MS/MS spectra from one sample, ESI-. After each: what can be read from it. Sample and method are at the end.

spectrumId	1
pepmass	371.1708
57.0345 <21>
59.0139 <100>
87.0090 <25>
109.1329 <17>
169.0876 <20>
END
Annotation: Best ion formula, uncertain: C18H27O8-. Estimated probability 0.90. The spectrum may be mixed. RT = 11.8 min Energy setting: 30.
Peaks: 57.0345 C3H5O- | 59.0139 C2H3O2- | 87.0090 C3H3O3- | 169.0876 C9H13O3-

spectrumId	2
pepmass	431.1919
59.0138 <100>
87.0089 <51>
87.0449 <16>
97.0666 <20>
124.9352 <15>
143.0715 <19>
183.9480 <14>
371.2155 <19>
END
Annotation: Best ion formula, uncertain: C20H31O10-. Estimated probability 0.83. The spectrum may be mixed. RT = 11.8 min Energy setting: 30.
Peaks: 59.0138 C2H3O2- | 87.0089 C3H3O3- | 87.0449 C4H7O2- | 97.0666 C6H9O- | 143.0715 C7H11O3-

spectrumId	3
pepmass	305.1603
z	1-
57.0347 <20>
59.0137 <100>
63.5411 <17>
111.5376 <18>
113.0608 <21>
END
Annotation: Best ion formula, uncertain: C14H25O7-. Estimated probability 0.57. RT = 11.8 min Energy setting: 30.
Peaks: 57.0347 C3H5O- | 59.0137 C2H3O2- | 113.0608 C6H9O2-

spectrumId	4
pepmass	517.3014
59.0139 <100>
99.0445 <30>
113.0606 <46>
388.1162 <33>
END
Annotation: Best ion formula, uncertain: C26H45O10-. A better scan would help confirm this. Estimated probability 0.77. The spectrum may be mixed. RT = 11.8 min Energy setting: 30.
Peaks: 59.0139 C2H3O2- | 99.0445 C5H7O2- | 113.0606 C6H9O2-

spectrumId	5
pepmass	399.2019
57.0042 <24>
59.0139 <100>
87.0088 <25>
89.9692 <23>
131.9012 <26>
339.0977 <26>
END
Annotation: Best ion formula, uncertain: C20H31O8-. Estimated probability 0.66. The spectrum may be mixed. RT = 11.8 min Energy setting: 30.
Peaks: 59.0139 C2H3O2- | 87.0088 C3H3O3-

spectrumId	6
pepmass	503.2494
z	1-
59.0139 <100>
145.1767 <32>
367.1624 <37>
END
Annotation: Best ion formula, uncertain: C24H39O11-. Another ion of the same compound would help confirm this. Estimated probability 0.77. The spectrum may be mixed. RT = 11.8 min Energy setting: 30.
Peaks: 59.0139 C2H3O2-

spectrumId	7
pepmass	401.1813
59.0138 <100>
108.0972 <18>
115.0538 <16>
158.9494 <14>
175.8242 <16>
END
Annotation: Best ion formula, uncertain: C19H29O9-. Estimated probability 0.78. The spectrum may be mixed. RT = 11.8 min Energy setting: 30.
Peaks: 59.0138 C2H3O2-

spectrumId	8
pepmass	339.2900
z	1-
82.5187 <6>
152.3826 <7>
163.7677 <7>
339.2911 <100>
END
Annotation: Best ion formula, uncertain: C21H39O3-. A better scan would help confirm this. The spectrum may be mixed. RT = 11.8 min Energy setting: 30.

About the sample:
Species: Caenorhabditis elegans
Instrument: Thermo Orbitrap ID-X Tribrid
Method: negative mode lipidomics, C18
Time: day 1 adult
Material: whole worms (day 1 adults)
Medium: NGM plates with OP50, 51 mM NaCl
Genotype: osm-8(dr170) mutant
Sample metadata: sample source: C.Elegans tissue
Project: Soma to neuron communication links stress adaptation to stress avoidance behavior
